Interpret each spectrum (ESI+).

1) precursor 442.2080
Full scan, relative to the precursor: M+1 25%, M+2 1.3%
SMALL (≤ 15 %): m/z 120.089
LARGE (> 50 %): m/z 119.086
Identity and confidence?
Small ions: 119.086 C9H11+. Ranked ion formulas (unconfirmed): C21H32NO9+ (82% of fragment height). Top candidate: [M+NH4]+ of C21H28O9. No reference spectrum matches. Observed at 7.5 min. Energy setting: 35.

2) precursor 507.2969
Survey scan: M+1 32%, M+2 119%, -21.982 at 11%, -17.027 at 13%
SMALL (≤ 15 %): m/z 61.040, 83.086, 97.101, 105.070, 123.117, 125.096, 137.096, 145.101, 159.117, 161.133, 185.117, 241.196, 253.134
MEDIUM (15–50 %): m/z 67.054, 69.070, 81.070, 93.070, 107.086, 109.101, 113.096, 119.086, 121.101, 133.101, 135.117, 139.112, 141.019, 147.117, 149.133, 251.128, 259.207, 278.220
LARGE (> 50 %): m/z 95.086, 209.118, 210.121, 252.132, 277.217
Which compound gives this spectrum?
Small ions: 161.133 C12H17+, 159.117 C12H15+, 149.133 C11H17+, 147.117 C11H15+, 145.101 C11H13+, 141.019 C6H5O4+, 139.112 C9H15O+, 137.096 C9H13O+, 135.117 C10H15+, 133.101 C10H13+, 125.096 C8H13O+, 123.117 C9H15+, 121.101 C9H13+, 119.086 C9H11+, 113.096 C7H13O+, 109.101 C8H13+, 107.086 C8H11+, 105.070 C8H9+, 97.101 C7H13+, 95.086 C7H11+, 93.070 C7H9+, 83.086 C6H11+, 81.070 C6H9+, 69.070 C5H9+, 67.054 C5H7+. Ranked ion formulas (unconfirmed): C20H49N2O8P2+ (100% of fragment height). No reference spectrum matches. Observed at 7.5 min. Energy setting: 35.

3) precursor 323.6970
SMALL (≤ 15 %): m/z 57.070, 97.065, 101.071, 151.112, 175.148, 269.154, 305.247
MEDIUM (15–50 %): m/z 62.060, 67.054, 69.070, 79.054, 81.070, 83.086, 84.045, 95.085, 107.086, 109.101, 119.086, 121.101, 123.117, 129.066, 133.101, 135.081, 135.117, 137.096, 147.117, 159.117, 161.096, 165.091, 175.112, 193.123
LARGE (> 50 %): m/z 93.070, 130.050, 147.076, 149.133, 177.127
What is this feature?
Small ions: 123.117 C9H15+, 121.101 C9H13+, 119.086 C9H11+, 109.101 C8H13+, 107.086 C8H11+, 101.071 C4H9N2O+, 97.065 C6H9O+, 95.085 C7H11+, 93.070 C7H9+, 84.045 C4H6NO+, 83.086 C6H11+, 81.070 C6H9+, 79.054 C6H7+, 69.070 C5H9+, 67.054 C5H7+, 62.060 C2H8NO+, 57.070 C4H9+. No formula scored well. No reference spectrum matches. Observed at 7.5 min. Energy setting: 35.

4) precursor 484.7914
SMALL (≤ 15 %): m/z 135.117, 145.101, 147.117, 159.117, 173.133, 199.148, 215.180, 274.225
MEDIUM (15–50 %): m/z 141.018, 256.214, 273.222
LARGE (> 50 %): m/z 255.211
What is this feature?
Small ions: 145.101 C11H13+, 141.018 C6H5O4+. No formula scored well. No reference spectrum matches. Observed at 7.6 min. Energy setting: 35.

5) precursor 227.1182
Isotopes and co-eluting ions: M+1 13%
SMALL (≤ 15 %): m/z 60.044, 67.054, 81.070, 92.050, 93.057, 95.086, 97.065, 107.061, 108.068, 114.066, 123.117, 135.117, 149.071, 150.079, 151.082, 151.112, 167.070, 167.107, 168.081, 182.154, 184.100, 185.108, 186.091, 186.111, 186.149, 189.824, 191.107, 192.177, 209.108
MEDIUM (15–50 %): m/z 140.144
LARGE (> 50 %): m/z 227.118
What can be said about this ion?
Composition C14H15N2O+; not identified further. Observed at 7.6 min. Energy setting: 35.

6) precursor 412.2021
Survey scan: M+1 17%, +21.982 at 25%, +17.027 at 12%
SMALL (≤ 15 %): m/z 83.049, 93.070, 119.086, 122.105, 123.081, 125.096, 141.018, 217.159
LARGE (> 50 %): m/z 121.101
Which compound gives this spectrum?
Small ions: 121.101 C9H13+, 119.086 C9H11+, 83.049 C5H7O+. Ranked ion formulas (unconfirmed): C26H26N3O2+ (86% of fragment height); C17H36NO6P2+ (93% of fragment height). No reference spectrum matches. Observed at 7.7 min. Energy setting: 35.

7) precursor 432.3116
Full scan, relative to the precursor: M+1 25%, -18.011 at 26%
SMALL (≤ 15 %): m/z 69.070, 76.039 [C2H6NO2+], 85.028 [C4H5O2+], 93.070 [C7H9+], 105.070 [C8H9+], 107.086 [C8H11+], 113.023 [C5H5O3+], 119.085 [C9H11+], 121.101 [C9H13+], 123.117 [C9H15+], 133.101 [C10H13+], 135.117 [C10H15+], 137.132 [C10H17+], 141.018 [C6H5O4+], 145.101, 149.133 [C11H17+], 158.081 [C7H12NO3+], 159.118 [C12H15+], 165.128 [C11H17O+], 175.148 [C13H19+], 201.164 [C15H21+], 204.183, 221.190 [C15H25O+], 243.212 [C18H27+], 321.258 [C24H33+], 340.272, 414.300 [C26H40NO3+], 415.304
MEDIUM (15–50 %): m/z 81.070 [C6H9+], 95.086 [C7H11+], 109.101 [C8H13+], 147.117 [C11H15+], 161.133 [C12H17+], 203.179 [C15H23+], 339.269 [C24H35O+]
LARGE (> 50 %): m/z 257.151
What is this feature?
Tentative composition C26H42NO4+. Confidence 0.86. Observed at 7.7 min. Energy setting: 35.

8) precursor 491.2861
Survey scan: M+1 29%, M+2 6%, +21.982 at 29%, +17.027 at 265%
SMALL (≤ 15 %): m/z 93.070 [C7H9+], 98.905, 135.081 [C9H11O+], 159.117 [C12H15+], 161.132 [C12H17+], 163.148 [C12H19+], 167.107 [C10H15O2+], 181.122 [C11H17O2+]
MEDIUM (15–50 %): m/z 67.054 [C5H7+], 69.070 [C5H9+], 76.039, 83.086 [C6H11+], 97.101 [C7H13+], 107.086 [C8H11+], 109.101 [C8H13+], 121.101 [C9H13+], 123.117 [C9H15+], 125.096 [C8H13O+], 135.117 [C10H15+], 137.133 [C10H17+], 139.112 [C9H15O+], 141.018 [C6H5O4+], 147.117 [C11H15+], 149.096 [C10H13O+], 149.133 [C11H17+], 155.107 [C9H15O2+], 165.128 [C11H17O+], 173.133 [C13H17+], 185.118 [C10H17O3+], 243.211 [C18H27+], 261.221 [C18H29O+], 280.236, 414.300
LARGE (> 50 %): m/z 81.070 [C6H9+], 95.086 [C7H11+], 279.232 [C18H31O2+]
Best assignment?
Ion C24H43O10+, likely [M+H]+ of C24H42O10; structure open. Confidence 0.84. Observed at 7.8 min. Energy setting: 35.
Structure candidates for C24H42O10 [M+H]+, most likely first: 9-Hydroxy-10-O-glucuronoside-12Z-octadecenoate, CCCCCC=CCC(OC1OC(C(=O)O)C(O)C(O)C1O)C(O)CCCCCCCC(=O)O 0.10 | 12-Hydroxy-13-O-glucuronoside-octadec-9Z-enoate, CCCCCC(O)C(CC=CCCCCCCCC(=O)O)OC1OC(C(=O)O)C(O)C(O)C1O 0.08 | 12-O-Glucuronoside-13-hydroxyoctadec-9Z-enoate, CCCCCC(OC1OC(C(=O)O)C(O)C(O)C1O)C(O)CC=CCCCCCCCC(=O)O 0.08 | other 0.74

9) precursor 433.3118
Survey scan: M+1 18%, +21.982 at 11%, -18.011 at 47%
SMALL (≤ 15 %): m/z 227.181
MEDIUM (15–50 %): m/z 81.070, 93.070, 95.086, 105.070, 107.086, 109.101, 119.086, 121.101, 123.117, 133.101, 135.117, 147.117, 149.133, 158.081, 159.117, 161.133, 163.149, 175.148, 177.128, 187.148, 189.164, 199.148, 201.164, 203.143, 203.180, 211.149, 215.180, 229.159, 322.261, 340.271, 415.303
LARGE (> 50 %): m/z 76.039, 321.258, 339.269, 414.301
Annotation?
Small ions: 163.149 C12H19+, 161.133 C12H17+, 159.117 C12H15+, 158.081 C7H12NO3+, 149.133 C11H17+, 147.117 C11H15+, 135.117 C10H15+, 133.101 C10H13+, 123.117 C9H15+, 121.101 C9H13+, 119.086 C9H11+, 109.101 C8H13+, 107.086 C8H11+, 105.070 C8H9+, 95.086 C7H11+, 93.070 C7H9+, 81.070 C6H9+, 76.039 C2H6NO2+. No formula scored well. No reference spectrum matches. Observed at 7.9 min. Energy setting: 35.

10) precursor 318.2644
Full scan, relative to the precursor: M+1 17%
SMALL (≤ 15 %): m/z 57.070 [C4H9+], 71.086, 74.032, 86.060, 104.071 [C4H10NO2+], 149.096 [C10H13O+], 150.076 [C5H12NO4+], 177.091, 189.091, 203.107, 242.248, 246.243 [C14H32NO2+], 283.170, 301.180
MEDIUM (15–50 %): m/z 165.091 [C10H13O2+], 270.243 [C16H32NO2+]
LARGE (> 50 %): m/z 73.028 [C3H5O2+], 318.264 [C17H36NO4+ (precursor)]
What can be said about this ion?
Tentative composition C17H36NO4+. This scan alone may not settle the call. Confidence 0.87. Observed at 7.9 min. Energy setting: 35.

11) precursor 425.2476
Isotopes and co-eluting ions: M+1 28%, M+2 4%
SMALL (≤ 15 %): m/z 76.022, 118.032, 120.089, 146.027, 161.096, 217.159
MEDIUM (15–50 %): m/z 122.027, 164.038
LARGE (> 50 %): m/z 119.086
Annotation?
Ranked ion formulas (unconfirmed): C22H37N2O4S+ (84% of fragment height). Top candidate: [M+H]+ of C22H36N2O4S. Under C22H37N2O4S+: assigned ions: 217.159 C15H21O+, 164.038 C5H10NO3S+, 161.096 C11H13O+, 146.027 C5H8NO2S+, 122.027 C3H8NO2S+, 119.086 C9H11+, 118.032 C4H8NOS+, 76.022 C2H6NS+. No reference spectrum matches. Observed at 8.0 min. Energy setting: 35.

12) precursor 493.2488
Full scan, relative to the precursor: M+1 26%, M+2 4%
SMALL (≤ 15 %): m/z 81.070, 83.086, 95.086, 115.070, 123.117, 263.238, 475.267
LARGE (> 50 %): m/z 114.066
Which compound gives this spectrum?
Small ions: 114.066 C4H8N3O+. Ranked ion formulas (unconfirmed): C24H37N4O5S+ (85% of fragment height). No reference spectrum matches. Observed at 8.1 min. Energy setting: 35.

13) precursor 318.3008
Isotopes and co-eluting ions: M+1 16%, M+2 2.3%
SMALL (≤ 15 %): m/z 56.050 [C3H6N+], 57.070 [C4H9+], 58.065 [C3H8N+], 69.070 [C5H9+], 71.086 [C5H11+], 73.029 [C3H5O2+], 74.060 [C3H8NO+], 81.070 [C6H9+], 85.101 [C6H13+], 86.060 [C4H8NO+], 88.076 [C4H10NO+], 89.079, 93.070 [C7H9+], 95.085, 109.101, 118.086 [C5H12NO2+], 119.086 [C9H11+], 121.101, 122.081 [C4H12NO3+], 122.104, 165.092, 256.264 [C16H34NO+], 271.283, 300.291 [C18H38NO2+], 301.294
MEDIUM (15–50 %): m/z 270.280 [C17H36NO+]
LARGE (> 50 %): m/z 318.301 [C18H40NO3+ (precursor)]
Best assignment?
[M+H]+ of C18H39NO3; a weak lead is N,N-bis(2-hydroxyethyl)tetradecan-1-amine oxide, CCCCCCCCCCCCCC[N+]([O-])(CCO)CCO or something close to it. Class: Organonitrogen compounds. Confidence 0.67. Observed at 8.1 min. Energy setting: 35.
Structure candidates for C18H39NO3 [M+H]+, most likely first: N,N-bis(2-hydroxyethyl)tetradecan-1-amine oxide, CCCCCCCCCCCCCC[N+]([O-])(CCO)CCO 0.67 | other 0.33

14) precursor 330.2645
MEDIUM (15–50 %): m/z 57.070 [C4H9+], 73.028 [C3H5O2+], 284.259 [C17H34NO2+], 313.330
LARGE (> 50 %): m/z 88.076 [C4H10NO+], 106.086 [C4H12NO2+], 312.326, 330.269
Identity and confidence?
Ion C18H36NO4+, likely [M+H]+ of C18H35NO4; structure open. Confidence 0.71. The spectrum may be mixed. Observed at 8.4 min. Energy setting: 35.

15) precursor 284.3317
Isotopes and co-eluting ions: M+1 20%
SMALL (≤ 15 %): m/z 57.070 [C4H9+], 71.086 [C5H11+], 74.917, 85.029, 85.101 [C6H13+], 89.027, 116.053, 130.971, 152.949, 196.046
LARGE (> 50 %): m/z 284.332 [C19H42N+ (precursor)]
Which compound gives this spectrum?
Composition C19H42N+; not identified further. Class: Organonitrogen compounds. This scan alone may not settle the call. Confidence 0.98. Observed at 8.8 min. Energy setting: 35.

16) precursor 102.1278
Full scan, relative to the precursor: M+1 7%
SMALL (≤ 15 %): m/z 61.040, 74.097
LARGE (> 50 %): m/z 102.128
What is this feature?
Composition C6H16N+; not identified further. Observed at 9.4 min. Energy setting: 35.

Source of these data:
Instrument: Thermo Orbitrap Exploris 480
Sample metadata: run type: pooled QC; chromatography: Reversed phase; ACQUITY UPLC HSS C18 (100 x 2.1mm,1.8um); sample source: Solvent Mixture; material: Urine
Study: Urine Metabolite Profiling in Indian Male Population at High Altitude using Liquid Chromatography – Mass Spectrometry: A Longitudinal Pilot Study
